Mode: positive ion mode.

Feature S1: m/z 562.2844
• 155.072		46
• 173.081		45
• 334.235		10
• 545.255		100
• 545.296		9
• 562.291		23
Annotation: Tentative composition C26H44NO12+. (p = 0.69). Eluted at 5.2 min.
Peak assignments: 562.291: C26H44NO12+ (precursor) | 173.081: C8H13O4+

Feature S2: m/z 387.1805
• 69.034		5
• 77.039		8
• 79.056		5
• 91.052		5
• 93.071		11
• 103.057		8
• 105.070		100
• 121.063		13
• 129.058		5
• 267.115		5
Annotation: Likely formula C22H26O6 ([M+H]+, ion C22H27O6+). This scan alone may not settle the call. (p = 0.74). Eluted at 5.2 min.
Possible structures for C22H26O6 [M+H]+ (probability): Cc1ccc(C2OC3COC(c4ccc(C)cc4)OC3C(C(O)CO)O2)cc1: 0.33 | Cc1ccc(C2OC3COC(c4ccccc4C)OC3C(C(O)CO)O2)cc1: 0.08 | Cc1cccc(C2OC3COC(c4cccc(C)c4)OC3C(C(O)CO)O2)c1: 0.04 | something else: 0.55
Peak assignments: 105.070: C8H9+ | 93.071: C7H9+ | 77.039: C6H5+ | 69.034: C4H5O+

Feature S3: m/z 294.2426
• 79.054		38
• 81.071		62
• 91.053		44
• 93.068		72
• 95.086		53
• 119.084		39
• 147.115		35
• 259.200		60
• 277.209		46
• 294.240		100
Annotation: By mass alone: 95.086 C7H11+, 81.071 C6H9+, 79.054 C6H7+. Eluted at 5.2 min.

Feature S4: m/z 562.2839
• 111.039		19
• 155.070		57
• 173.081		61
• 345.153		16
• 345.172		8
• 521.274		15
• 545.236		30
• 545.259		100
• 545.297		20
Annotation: Tentative composition C26H44NO12+. (p = 0.69). Eluted at 5.2 min.
Peak assignments: 545.259: C26H41O12+ | 345.153: C16H25O8+ | 173.081: C8H13O4+ | 155.070: C8H11O3+

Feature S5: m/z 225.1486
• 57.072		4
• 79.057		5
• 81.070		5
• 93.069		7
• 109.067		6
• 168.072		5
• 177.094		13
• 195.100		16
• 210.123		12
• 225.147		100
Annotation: Ion formula C13H21O3+; adduct and structure open. Eluted at 5.2 min.

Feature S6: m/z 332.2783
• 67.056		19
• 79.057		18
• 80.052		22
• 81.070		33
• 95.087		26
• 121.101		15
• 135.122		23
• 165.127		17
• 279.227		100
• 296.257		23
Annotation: Tentative composition C18H38NO4+. Eluted at 5.2 min.

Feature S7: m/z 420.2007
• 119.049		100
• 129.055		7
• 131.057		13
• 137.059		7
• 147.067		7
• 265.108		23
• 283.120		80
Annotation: Likely formula C22H26O7 ([M+NH4]+, ion C22H30NO7+). (p = 0.89). Eluted at 5.3 min.
Peak assignments: 283.120: C14H19O6+ | 265.108: C14H17O5+ | 137.059: C8H9O2+ | 129.055: C6H9O3+ | 119.049: C8H7O+

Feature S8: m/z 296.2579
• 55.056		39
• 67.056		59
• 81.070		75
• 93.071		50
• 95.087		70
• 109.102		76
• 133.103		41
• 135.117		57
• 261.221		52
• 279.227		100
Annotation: Ion formula C18H34NO2+; adduct and structure open. (p = 0.99). Eluted at 5.3 min.
Peak assignments: 261.221: C18H29O+ | 135.117: C10H15+ | 133.103: C10H13+ | 109.102: C8H13+ | 95.087: C7H11+ | 93.071: C7H9+ | 81.070: C6H9+

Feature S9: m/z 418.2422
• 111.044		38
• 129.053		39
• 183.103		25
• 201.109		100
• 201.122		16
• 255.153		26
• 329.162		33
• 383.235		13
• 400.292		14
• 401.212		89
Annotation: Tentative composition C20H36NO8+. This scan alone may not settle the call. Eluted at 5.3 min.

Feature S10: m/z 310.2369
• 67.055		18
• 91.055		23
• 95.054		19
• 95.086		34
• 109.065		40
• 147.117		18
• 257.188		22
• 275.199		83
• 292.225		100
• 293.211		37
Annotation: Ion formula C18H32NO3+; adduct and structure open. (p = 0.99). Eluted at 5.3 min.
Peak assignments: 293.211: C18H29O3+ | 275.199: C18H27O2+ | 147.117: C11H15+ | 109.065: C7H9O+ | 95.086: C7H11+ | 91.055: C7H7+ | 67.055: C5H7+

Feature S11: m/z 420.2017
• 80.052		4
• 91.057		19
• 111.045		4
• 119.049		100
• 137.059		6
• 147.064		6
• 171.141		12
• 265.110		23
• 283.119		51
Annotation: Likely formula C22H26O7 ([M+NH4]+, ion C22H30NO7+). (p = 0.89). Eluted at 5.3 min.
Peak assignments: 283.119: C14H19O6+ | 137.059: C8H9O2+ | 119.049: C8H7O+ | 111.045: C6H7O2+

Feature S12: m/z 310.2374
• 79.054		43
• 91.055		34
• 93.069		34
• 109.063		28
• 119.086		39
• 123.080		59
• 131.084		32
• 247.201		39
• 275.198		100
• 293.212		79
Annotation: Ion formula C18H32NO3+; adduct and structure open. (p = 0.98). Eluted at 5.3 min.
Possible structures for C18H28O3 [M+NH4]+ (probability): 17beta-Hydroxy-2-oxa-5alpha-androstan-3-one, CC12CCC3C(CCC4CC(=O)OCC43C)C1CCC2O: 0.20 | something else: 0.80
Peak assignments: 293.212: C18H29O3+ | 123.080: C8H11O+ | 119.086: C9H11+ | 93.069: C7H9+ | 91.055: C7H7+ | 79.054: C6H7+

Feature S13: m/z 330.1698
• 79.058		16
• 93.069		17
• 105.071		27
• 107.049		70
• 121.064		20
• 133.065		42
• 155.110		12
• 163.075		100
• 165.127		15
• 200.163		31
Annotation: Likely c1cc(OCC2CO2)ccc1Cc1ccc(OCC2CO2)cc1 or a close isomer (C19H20O4, [M+NH4]+). (p = 0.76). Eluted at 5.4 min.
Possible structures for C19H20O4 [M+NH4]+ (probability): c1cc(OCC2CO2)ccc1Cc1ccc(OCC2CO2)cc1: 0.42 | c1ccc(OCC2CO2)c(Cc2ccccc2OCC2CO2)c1: 0.04 | something else: 0.54
Peak assignments: 165.127: C11H17O+ | 163.075: C10H11O2+ | 133.065: C9H9O+ | 121.064: C8H9O+ | 107.049: C7H7O+ | 105.071: C8H9+ | 93.069: C7H9+

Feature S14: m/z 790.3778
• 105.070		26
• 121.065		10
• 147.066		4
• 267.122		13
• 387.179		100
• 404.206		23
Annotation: Likely formula C22H26O6 ([2M+NH4]+, ion C44H56NO12+). Another ion of the same compound would help confirm this. (p = 0.82). Eluted at 5.4 min.
Peak assignments: 404.206: C22H30NO6+ | 387.179: C22H27O6+ | 267.122: C14H19O5+ | 121.065: C8H9O+ | 105.070: C8H9+

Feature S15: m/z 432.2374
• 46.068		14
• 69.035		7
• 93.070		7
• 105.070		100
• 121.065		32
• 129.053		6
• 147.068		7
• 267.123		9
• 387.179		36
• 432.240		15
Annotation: Tentative composition C24H34NO6+. (p = 0.85). Eluted at 5.4 min.
Peak assignments: 432.240: C24H34NO6+ (precursor) | 387.179: C22H27O6+ | 267.123: C14H19O5+ | 121.065: C8H9O+ | 105.070: C8H9+ | 93.070: C7H9+ | 69.035: C4H5O+

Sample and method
Source given for the study: unidentified soil organisms
Instrument: TripleTOF 5600
Study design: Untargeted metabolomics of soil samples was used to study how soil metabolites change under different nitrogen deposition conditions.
Material: soil
Method: positive mode, TripleTOF 5600
Dataset: Nitrogen deposition soil samples
Repository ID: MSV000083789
